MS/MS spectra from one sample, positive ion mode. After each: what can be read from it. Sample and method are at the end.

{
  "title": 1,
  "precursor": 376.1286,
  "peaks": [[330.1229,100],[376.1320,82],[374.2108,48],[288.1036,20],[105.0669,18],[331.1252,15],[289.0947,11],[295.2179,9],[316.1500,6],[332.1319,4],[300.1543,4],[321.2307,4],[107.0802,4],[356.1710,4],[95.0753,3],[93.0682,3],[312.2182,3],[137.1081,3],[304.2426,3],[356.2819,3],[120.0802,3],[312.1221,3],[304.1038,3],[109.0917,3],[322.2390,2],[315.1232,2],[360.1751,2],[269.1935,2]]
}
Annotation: Ion C21H18N3O4+, likely [M+H]+ of C21H17N3O4; structure open. This scan alone may not settle the call. Observed at 958 s.
Fragment ions: m/z 105.0669 C3H9N2O2+; m/z 288.1036 C19H14NO2+; m/z 330.1229 C20H16N3O2+; m/z 376.1320 C21H18N3O4+ precursor
Chance of each structure for C21H17N3O4 [M+H]+: O=C(NC(Cc1ccc(O)cc1)C(=O)O)c1cc2c(cn1)[nH]c1ccccc12 (0.15); O=C(NC(Cc1ccc(O)cc1)C(=O)O)c1nccc2c1[nH]c1ccccc12 (in silico) (0.09); not listed (0.76)

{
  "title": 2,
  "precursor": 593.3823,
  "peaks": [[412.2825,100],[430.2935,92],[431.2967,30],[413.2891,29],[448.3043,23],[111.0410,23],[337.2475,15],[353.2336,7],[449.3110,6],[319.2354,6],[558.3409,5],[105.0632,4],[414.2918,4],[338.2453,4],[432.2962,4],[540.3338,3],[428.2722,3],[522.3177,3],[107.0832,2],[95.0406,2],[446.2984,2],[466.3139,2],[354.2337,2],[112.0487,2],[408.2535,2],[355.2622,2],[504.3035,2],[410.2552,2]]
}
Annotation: Ion C32H53N2O8+, likely [M+NH4]+ of C32H49NO8; structure open. Observed at 960 s.
Fragment ions: m/z 337.2475 C19H33N2O3+; m/z 353.2336 C20H33O5+; m/z 448.3043 C26H42NO5+; m/z 449.3110 C23H45O8+; m/z 558.3409 C32H48NO7+

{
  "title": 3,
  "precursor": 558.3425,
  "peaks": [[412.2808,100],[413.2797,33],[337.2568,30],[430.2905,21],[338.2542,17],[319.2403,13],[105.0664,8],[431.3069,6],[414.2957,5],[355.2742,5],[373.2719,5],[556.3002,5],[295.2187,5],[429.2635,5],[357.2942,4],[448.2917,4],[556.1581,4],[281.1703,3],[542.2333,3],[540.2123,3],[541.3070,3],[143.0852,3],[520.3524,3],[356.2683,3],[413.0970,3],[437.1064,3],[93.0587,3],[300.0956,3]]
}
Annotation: Ion formula probably C32H48NO7+. This scan alone may not settle the call. Observed at 961 s.
Fragment ions: m/z 319.2403 C24H31+; m/z 337.2568 C17H37O6+; m/z 338.2542 C16H36NO6+; m/z 373.2719 C24H37O3+; m/z 429.2635 C26H37O5+

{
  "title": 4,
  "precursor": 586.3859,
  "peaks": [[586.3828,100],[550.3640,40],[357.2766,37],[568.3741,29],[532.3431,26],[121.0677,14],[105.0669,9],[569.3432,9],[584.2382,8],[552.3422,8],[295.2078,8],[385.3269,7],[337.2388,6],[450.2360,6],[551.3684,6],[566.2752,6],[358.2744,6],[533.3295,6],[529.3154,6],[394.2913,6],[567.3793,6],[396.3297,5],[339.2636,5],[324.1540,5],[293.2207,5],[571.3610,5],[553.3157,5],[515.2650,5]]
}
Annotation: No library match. Formula candidates: C33H52N3O6+ 0.59. If right, neutral C33H51N3O6, [M+H]+. If C33H52N3O6+: main product ions: 568.3741 C33H50N3O5+, 552.3422 C32H46N3O5+, 550.3640 C33H48N3O4+, 532.3431 C29H46N3O6+, 396.3297 C27H42NO+, 394.2913 C18H40N3O6+, 358.2744 C23H36NO2+, 339.2636 C19H35N2O3+, 337.2388 C20H33O4+, 324.1540 C15H22N3O5+, 295.2078 C21H27O+, 105.0669 C3H9N2O2+. Mass differences fit H2O to 568.3741, 2 H2O to 550.3640. Observed at 963 s.

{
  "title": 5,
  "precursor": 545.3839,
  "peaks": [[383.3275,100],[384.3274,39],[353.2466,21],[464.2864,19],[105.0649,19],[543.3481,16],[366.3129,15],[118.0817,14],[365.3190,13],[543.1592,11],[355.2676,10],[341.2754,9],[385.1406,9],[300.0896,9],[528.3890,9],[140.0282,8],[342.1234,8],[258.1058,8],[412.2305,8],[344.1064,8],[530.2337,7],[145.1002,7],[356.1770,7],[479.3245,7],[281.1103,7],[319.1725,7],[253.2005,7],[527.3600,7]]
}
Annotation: Ion formula probably C33H53O6+. Observed at 964 s.

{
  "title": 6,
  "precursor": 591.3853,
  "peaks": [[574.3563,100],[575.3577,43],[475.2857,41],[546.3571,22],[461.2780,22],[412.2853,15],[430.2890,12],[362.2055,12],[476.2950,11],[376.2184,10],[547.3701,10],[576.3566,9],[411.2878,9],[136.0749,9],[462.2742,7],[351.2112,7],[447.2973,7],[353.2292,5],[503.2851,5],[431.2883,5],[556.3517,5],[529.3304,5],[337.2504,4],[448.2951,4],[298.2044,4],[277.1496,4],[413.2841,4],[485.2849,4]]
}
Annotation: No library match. No formula scored well. Mass differences fit NH3 to 574.3563. Observed at 967 s.

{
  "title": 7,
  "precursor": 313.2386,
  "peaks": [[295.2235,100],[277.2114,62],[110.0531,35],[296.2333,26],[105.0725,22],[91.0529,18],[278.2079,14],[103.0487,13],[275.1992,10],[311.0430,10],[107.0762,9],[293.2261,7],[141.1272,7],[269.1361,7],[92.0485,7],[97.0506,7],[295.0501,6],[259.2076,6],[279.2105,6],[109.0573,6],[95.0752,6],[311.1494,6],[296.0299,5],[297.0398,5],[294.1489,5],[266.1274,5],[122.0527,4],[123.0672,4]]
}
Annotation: Ion C18H33O4+, likely [M+H]+ of C18H32O4; structure open. Observed at 968 s.

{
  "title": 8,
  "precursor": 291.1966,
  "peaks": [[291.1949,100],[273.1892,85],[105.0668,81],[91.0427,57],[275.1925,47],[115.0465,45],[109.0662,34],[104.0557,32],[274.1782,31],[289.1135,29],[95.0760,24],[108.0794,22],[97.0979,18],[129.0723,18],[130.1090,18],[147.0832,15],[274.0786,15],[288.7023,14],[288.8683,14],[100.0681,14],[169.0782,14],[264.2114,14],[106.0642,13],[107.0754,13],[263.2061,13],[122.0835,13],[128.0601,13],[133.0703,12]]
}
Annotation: Ion formula probably C18H27O3+. Some main peaks are unassigned, so the spectrum may be mixed. Observed at 970 s.

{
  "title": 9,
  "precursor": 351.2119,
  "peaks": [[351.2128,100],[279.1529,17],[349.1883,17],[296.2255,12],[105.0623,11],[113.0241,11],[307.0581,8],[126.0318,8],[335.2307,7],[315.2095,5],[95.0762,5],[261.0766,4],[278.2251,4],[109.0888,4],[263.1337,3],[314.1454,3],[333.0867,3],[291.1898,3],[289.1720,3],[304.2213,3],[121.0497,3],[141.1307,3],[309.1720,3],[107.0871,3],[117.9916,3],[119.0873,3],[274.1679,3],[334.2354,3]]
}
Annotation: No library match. No formula scored well. Mass differences fit C2H4O2 to 291.1898. Small ions: 113.0241 C5H5O3+. Observed at 970 s.

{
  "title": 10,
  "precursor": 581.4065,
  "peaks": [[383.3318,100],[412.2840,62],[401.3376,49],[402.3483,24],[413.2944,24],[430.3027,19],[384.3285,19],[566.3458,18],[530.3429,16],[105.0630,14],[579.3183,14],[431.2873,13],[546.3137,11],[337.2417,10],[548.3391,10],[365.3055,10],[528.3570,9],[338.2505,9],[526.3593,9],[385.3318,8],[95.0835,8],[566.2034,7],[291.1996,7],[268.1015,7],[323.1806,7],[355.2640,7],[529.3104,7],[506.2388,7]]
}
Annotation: Ion formula probably C33H57O8+. Observed at 971 s.

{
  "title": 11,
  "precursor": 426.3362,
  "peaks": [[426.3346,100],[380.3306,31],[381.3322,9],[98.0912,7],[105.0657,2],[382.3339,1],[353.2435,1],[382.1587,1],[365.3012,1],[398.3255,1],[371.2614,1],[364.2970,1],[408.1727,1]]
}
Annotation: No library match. Formula candidates: C23H44N3O4+ 0.11. Mass differences fit CH2O2 to 380.3306. Observed at 972 s.

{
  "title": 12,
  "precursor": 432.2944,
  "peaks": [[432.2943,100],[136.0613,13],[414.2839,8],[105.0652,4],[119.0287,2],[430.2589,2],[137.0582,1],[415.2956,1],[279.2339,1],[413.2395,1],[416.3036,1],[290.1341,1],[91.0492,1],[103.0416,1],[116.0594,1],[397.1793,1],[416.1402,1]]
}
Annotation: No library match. No formula scored well. Mass differences fit H2O to 414.2839. Small ions: 105.0652 C3H9N2O2+. Observed at 973 s.

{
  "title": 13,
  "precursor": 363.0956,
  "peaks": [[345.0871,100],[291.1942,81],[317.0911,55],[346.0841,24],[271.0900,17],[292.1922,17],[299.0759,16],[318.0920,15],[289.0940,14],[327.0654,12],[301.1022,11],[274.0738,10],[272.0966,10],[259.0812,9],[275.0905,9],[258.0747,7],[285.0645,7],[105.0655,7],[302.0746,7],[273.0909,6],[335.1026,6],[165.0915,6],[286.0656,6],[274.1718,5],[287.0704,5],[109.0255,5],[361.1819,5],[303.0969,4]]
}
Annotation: Ion formula probably C18H14F3N2O3+. Observed at 974 s.

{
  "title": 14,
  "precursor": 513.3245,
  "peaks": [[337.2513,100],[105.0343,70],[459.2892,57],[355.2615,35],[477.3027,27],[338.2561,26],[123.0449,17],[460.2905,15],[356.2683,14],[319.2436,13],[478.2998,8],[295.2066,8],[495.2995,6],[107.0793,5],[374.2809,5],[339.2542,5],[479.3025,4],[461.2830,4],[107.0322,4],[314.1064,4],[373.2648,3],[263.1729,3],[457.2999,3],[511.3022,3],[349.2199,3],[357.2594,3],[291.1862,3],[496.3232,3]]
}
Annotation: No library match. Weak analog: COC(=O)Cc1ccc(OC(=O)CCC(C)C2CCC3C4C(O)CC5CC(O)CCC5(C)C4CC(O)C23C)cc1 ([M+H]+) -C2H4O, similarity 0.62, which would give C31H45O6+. No formula scored well. Mass differences fit 2 H2O to 477.3027. Small ions: 123.0449 C7H7O2+. Observed at 975 s.

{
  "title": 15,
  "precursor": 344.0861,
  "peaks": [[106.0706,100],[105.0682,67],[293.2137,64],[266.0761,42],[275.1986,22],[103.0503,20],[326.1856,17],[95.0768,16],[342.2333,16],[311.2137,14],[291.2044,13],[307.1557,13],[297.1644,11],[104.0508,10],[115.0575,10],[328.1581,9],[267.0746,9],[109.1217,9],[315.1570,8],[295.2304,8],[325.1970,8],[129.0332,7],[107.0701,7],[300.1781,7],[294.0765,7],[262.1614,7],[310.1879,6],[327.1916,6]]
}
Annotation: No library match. No formula scored well. Small ions: 107.0701 C4H11O3+, 104.0508 C7H6N+. Observed at 977 s.

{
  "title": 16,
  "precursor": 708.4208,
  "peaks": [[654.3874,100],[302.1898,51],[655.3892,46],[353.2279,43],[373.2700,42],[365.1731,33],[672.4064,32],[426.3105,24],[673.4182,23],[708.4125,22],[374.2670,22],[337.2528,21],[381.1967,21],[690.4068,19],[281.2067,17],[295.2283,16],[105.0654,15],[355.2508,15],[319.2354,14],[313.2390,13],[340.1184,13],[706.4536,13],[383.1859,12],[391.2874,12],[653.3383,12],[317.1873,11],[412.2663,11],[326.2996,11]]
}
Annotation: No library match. No formula scored well. Mass differences fit H2O to 690.4068, 3 H2O to 654.3874. Small ions: 105.0654 C3H9N2O2+. Observed at 979 s.

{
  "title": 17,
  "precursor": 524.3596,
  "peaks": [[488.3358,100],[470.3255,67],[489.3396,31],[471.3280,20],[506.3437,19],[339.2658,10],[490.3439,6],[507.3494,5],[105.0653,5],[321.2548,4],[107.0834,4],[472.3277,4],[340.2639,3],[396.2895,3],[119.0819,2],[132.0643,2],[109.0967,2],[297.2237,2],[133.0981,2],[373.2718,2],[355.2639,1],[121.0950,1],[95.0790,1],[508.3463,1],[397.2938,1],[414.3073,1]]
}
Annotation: Ion C29H50NO7+, likely [M+H]+ of C29H49NO7; structure open. Observed at 981 s.
Fragment ions: m/z 470.3255 C29H44NO4+; m/z 488.3358 C29H46NO5+
Chance of each structure for C29H49NO7 [M+H]+: CC(CCC(=O)NCC(=O)OCC(O)CO)C1CCC2C3CCC4CC(O)CCC4(C)C3CC(O)C12C (in silico) (0.21); not listed (0.79)

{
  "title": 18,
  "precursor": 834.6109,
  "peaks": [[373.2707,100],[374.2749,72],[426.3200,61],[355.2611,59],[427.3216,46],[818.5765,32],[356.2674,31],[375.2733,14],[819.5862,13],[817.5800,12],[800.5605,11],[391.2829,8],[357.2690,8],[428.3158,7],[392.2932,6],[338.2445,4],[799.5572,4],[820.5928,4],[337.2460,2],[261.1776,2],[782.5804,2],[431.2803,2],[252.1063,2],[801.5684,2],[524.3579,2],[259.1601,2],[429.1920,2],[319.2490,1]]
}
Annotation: The ion is C48H84NO10+. Likely class: Steroids and steroid derivatives. Observed at 982 s.
Fragment ions: m/z 355.2611 C24H35O2+; m/z 375.2733 C20H39O6+; m/z 391.2829 C24H39O4+; m/z 426.3200 C24H44NO5+; m/z 427.3216 C28H43O3+; m/z 428.3158 C27H42NO3+; m/z 817.5800 C48H81O10+; m/z 818.5765 C47H80NO10+

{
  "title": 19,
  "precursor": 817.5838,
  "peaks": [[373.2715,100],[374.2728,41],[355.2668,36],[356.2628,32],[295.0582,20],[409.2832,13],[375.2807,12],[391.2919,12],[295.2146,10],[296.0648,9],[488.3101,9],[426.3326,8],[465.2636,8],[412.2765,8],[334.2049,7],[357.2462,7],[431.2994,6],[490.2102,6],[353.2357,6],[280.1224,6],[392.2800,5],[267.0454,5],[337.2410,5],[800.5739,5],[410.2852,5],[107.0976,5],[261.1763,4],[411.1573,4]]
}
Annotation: The ion is C48H81O10+. Some main peaks are unassigned, so the spectrum may be mixed. Observed at 985 s.

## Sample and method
Organism: Niallia circulans
MS platform: micrOTOF-Q II
Preparation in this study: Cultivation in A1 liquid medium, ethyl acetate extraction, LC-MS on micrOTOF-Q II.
Run details: material: culture extract; medium: A1 liquid medium; extract: ethyl acetate
Dataset: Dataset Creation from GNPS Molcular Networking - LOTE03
Tags: Marine, Bacteria
